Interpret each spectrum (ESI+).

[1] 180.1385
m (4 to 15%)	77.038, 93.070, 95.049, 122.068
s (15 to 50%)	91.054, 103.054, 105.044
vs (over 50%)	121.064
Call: Fragment formulas: 121.064 C8H9O+, 103.054 C8H7+, 93.070 C7H9+, 91.054 C7H7+. Likely Candicine, C[N+](C)(C)CCc1ccc(O)cc1 (C11H18NO, [M]+). Class: Benzene and substituted derivatives. Confidence 0.82. Observed at 0.4 min.
Ranked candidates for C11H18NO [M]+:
- Candicine, C[N+](C)(C)CCc1ccc(O)cc1: 0.82
- not listed: 0.18

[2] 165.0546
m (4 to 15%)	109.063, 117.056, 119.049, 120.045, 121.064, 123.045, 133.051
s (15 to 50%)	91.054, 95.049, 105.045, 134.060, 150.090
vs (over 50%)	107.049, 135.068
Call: Peaks explained: 123.045 C7H7O2+, 121.064 C8H9O+, 119.049 C8H7O+, 107.049 C7H7O+, 95.049 C6H7O+, 91.054 C7H7+. Ion formula probably C9H9O3+. Much of the strong signal is not assigned to this ion. Observed at 0.4 min.

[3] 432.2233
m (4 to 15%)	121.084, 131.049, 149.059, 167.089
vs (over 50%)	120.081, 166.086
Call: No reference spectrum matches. No formula scored well. By mass alone: 166.086 C9H12NO2+, 120.081 C8H10N+. Observed at 0.5 min.

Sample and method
Source given for the study: food metagenome
Acquired on: maXis
Run details: extract: ethanol; method: dilution 1x
Dataset: GFOP - Food - Plate16 fruit/veg
Tags: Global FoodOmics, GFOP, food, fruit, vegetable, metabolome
